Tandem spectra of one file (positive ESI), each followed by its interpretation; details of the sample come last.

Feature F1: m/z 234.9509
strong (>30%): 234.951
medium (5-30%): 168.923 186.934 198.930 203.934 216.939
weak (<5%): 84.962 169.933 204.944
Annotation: Reads as inorganic or metal-containing ion. Confidence 0.80. RT = 0.1 min

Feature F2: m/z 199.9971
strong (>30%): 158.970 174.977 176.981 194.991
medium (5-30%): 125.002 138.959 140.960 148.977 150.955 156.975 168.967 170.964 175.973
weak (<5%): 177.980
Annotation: Reads as inorganic or metal-containing ion. Confidence 0.80. RT = 0.1 min

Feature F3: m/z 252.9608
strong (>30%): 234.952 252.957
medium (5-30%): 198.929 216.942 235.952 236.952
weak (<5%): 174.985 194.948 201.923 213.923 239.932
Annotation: Reads as inorganic or metal-containing ion. Confidence 0.80. RT = 0.2 min

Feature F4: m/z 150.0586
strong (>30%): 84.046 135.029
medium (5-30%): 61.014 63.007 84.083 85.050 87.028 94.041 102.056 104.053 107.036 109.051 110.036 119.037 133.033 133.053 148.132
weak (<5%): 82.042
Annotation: Composition C5H12NO2S+; not identified further. A better scan would help confirm this. Much of the strong signal is not assigned to this ion. RT = 0.3 min

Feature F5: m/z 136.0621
strong (>30%): 119.036 136.062
medium (5-30%): 92.026 94.042 94.066 109.051 110.035 120.035
weak (<5%): 65.017 82.043 92.051 93.058 95.065 110.058 121.040
Annotation: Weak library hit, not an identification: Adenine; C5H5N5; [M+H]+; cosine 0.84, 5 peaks. Candidate ion formulas, none certain: C5H6N5+ (30% of fragment height). If right, neutral C5H5N5, [M+H]+. Under C5H6N5+: assigned ions: 119.036 C5H3N4+, 109.051 C4H5N4+. Losses from the precursor: NH3 to 119.036. RT = 0.3 min

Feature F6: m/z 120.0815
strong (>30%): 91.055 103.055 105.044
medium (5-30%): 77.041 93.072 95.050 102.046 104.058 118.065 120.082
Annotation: Composition C8H10N+; not identified further. A better scan would help confirm this. Confidence 0.92. RT = 1.1 min.
Peak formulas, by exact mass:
  91.055 C7H7+
  103.055 C8H7+
  120.082 C8H10N+ precursor

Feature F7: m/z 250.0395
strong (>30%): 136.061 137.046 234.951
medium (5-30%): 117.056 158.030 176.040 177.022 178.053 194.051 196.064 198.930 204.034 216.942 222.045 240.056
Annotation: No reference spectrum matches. No formula scored well. Losses from the precursor: CO to 222.045, C2H2O3 to 176.040. Low-mass fragments fit 137.046 C5H5N4O+. RT = 1.2 min

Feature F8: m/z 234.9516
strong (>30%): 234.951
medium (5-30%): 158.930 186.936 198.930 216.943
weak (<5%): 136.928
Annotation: Reads as inorganic or metal-containing ion. Confidence 0.80. RT = 1.3 min

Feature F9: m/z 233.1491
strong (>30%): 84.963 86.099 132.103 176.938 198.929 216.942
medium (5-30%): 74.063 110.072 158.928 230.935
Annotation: Best ion formula, uncertain: C10H21N2O4+. Much of the strong signal is not assigned to this ion. RT = 1.4 min

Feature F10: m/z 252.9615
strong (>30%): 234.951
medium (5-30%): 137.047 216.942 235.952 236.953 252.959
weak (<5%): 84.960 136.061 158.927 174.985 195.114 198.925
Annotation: Reads as inorganic or metal-containing ion. Confidence 0.80. RT = 1.4 min

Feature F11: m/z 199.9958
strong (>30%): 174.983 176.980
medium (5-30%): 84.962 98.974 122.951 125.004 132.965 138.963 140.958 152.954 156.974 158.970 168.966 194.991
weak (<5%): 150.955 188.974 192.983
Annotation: Reads as inorganic or metal-containing ion. Confidence 0.80. RT = 1.8 min

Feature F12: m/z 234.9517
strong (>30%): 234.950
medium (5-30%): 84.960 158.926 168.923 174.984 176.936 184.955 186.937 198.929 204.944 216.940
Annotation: Reads as inorganic or metal-containing ion. Confidence 0.80. RT = 1.9 min

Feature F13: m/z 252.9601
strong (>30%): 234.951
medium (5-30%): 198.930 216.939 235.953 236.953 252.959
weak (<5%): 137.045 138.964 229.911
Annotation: Reads as inorganic or metal-containing ion. Confidence 0.80. RT = 1.9 min

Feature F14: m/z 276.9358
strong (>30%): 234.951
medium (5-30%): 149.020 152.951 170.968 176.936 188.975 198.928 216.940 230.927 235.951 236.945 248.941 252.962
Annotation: Reads as inorganic or metal-containing ion. Confidence 0.80. RT = 2.0 min

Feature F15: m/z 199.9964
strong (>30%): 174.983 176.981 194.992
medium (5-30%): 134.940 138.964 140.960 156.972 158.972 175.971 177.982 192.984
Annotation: Reads as inorganic or metal-containing ion. Confidence 0.80. RT = 2.3 min

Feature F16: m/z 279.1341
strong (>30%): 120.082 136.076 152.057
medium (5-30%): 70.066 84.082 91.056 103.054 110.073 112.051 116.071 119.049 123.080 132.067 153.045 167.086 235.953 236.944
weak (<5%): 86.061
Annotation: [M+H]+ of C14H18N2O4; a weak lead is tyrosyl-proline, NC(Cc1ccc(O)cc1)C(=O)N1CCCC1C(=O)O or something close to it. Confidence 0.64. RT = 2.6 min.
Candidates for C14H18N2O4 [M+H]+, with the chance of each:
  tyrosyl-proline, NC(Cc1ccc(O)cc1)C(=O)N1CCCC1C(=O)O, p=0.64
  NC(Cc1ccccc1)C(=O)N1CC(O)CC1C(=O)O, p=0.04
  none of these, p=0.32
Peak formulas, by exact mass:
  70.066 C4H8N+
  86.061 C4H8NO+
  103.054 C8H7+
  116.071 C5H10NO2+
  119.049 C8H7O+
  120.082 C8H10N+
  136.076 C8H10NO+
  167.086 C13H11+

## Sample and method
Source: Mus musculus
Instrument: maXis
Preparation in this study: C18 reversed-phase UHPLC, Bruker maXis Impact QTOF, positive polarity LC-MS/MS.
Method: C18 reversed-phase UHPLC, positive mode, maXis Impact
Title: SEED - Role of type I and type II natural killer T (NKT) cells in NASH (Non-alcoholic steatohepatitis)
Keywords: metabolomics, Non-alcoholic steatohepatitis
